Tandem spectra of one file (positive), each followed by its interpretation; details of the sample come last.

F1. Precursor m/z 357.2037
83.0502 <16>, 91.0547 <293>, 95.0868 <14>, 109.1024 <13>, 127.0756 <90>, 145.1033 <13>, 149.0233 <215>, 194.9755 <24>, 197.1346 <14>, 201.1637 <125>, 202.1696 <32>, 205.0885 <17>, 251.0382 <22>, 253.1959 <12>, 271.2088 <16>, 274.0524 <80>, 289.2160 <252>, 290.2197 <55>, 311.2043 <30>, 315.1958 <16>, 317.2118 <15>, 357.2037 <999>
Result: Ion formula probably C20H30NaO4+. This ion alone may not settle the call. Retention 5.4 min.
Peak assignments: 357.2037 = C20H30NaO4+ precursor; 317.2118 = C20H29O3+ (HNaO lost); 315.1958 = C20H27O3+ (H3NaO lost); 289.2160 = C19H29O2+ (CHNaO2 lost); 253.1959 = C19H25+; 201.1637 = C15H21+; 149.0233 = C8H5O3+; 127.0756 = C7H11O2+; 91.0547 = C7H7+; 83.0502 = C5H7O+

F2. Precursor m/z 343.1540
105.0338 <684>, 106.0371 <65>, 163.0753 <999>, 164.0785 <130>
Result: Tentatively Di(propylene glycol) dibenzoate, CC(COCC(C)OC(=O)c1ccccc1)OC(=O)c1ccccc1 (C20H22O5, [M+H]+). Retention 5.4 min.
Peak assignments: 163.0753 = C10H11O2+; 105.0338 = C7H5O+
Candidates for C20H22O5 [M+H]+, with the chance of each: 0.61 Di(propylene glycol) dibenzoate, CC(COCC(C)OC(=O)c1ccccc1)OC(=O)c1ccccc1; 0.11 2-(2-benzoyloxypropoxy)propyl benzoate, CC(COC(=O)c1ccccc1)OCC(C)OC(=O)c1ccccc1; 0.10 3-(3-benzoyloxypropoxy)propyl benzoate, O=C(OCCCOCCCOC(=O)c1ccccc1)c1ccccc1; 0.09 2-(1-benzoyloxypropan-2-yloxy)propyl benzoate, CC(COC(=O)c1ccccc1)OC(C)COC(=O)c1ccccc1; 0.09 other

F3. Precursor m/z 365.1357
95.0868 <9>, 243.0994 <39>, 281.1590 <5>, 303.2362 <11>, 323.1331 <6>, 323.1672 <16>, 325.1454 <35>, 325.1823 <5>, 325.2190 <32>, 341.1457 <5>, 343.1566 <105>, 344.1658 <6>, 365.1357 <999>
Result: Composition C20H22NaO5+; not identified further. This scan alone may not settle the call. Retention 5.4 min.

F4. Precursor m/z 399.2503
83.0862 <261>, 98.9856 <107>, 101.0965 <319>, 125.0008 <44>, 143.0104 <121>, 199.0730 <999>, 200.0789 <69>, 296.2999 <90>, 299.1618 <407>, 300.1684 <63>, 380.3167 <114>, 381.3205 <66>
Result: [M+H]+ of C18H39O7P, probably Tri(butoxyethyl)phosphate, CCCCOCCOP(=O)(OCCOCCCC)OCCOCCCC. Retention 5.4 min.
Peak assignments: 299.1618 = C12H28O6P+ (*OP(=O)(OCCOCCCC)OCCOCCCC); 199.0730 = C6H16O5P+; 143.0104 = C2H8O5P+; 125.0008 = C2H6O4P+; 101.0965 = C6H13O+ (*CCOCCCC); 83.0862 = C6H11+
Candidates for C18H39O7P [M+H]+, with the chance of each: 0.88 Tri(butoxyethyl)phosphate, CCCCOCCOP(=O)(OCCOCCCC)OCCOCCCC; 0.12 other

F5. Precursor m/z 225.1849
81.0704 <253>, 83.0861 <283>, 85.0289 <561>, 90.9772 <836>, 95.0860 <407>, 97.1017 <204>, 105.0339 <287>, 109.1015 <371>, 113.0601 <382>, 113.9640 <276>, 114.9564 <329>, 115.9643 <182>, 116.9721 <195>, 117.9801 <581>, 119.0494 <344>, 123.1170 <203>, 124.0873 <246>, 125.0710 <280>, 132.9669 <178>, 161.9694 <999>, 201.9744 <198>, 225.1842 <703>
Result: Ion formula probably C14H25O2+. Retention 5.3 min.

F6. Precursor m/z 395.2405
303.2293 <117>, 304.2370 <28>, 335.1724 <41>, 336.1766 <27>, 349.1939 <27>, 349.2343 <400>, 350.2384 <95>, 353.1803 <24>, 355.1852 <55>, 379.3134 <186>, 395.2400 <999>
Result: C20H36NaO6+; most likely C20H36O6 as [M+Na]+. No structure assigned. This scan alone may not settle the call. Retention 5.4 min.
Peak assignments: 395.2400 = C20H36NaO6+ precursor; 349.2343 = C19H34NaO4+ (CH2O2 lost); 303.2293 = C18H32NaO2+ (C2H4O4 lost)

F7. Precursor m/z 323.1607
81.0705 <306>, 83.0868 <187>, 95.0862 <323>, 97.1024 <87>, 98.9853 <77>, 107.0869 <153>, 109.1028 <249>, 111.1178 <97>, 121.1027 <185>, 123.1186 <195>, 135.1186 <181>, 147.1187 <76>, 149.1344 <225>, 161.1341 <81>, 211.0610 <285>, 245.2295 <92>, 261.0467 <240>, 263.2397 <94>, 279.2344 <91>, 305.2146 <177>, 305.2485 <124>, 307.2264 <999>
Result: Low-mass fragments fit 95.0862 C7H11+, 81.0705 C6H9+. No formula scored well. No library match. Retention 5.4 min.

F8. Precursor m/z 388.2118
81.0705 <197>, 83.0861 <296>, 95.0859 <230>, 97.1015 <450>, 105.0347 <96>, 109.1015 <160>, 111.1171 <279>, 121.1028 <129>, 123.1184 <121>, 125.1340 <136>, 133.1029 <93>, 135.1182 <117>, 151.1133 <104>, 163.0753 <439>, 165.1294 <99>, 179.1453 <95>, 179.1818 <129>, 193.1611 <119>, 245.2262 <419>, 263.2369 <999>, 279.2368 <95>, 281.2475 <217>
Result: Composition C22H30NO5+; not identified further. This scan alone may not settle the call. Retention 5.4 min.

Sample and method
Listed for the study as a whole: Homo sapiens, environmental samples
Mass spectrometer: Orbitrap (Q-Exactive)
Study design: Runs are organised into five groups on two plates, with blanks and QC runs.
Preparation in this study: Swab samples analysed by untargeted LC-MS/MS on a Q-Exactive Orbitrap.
Material: swab
Repository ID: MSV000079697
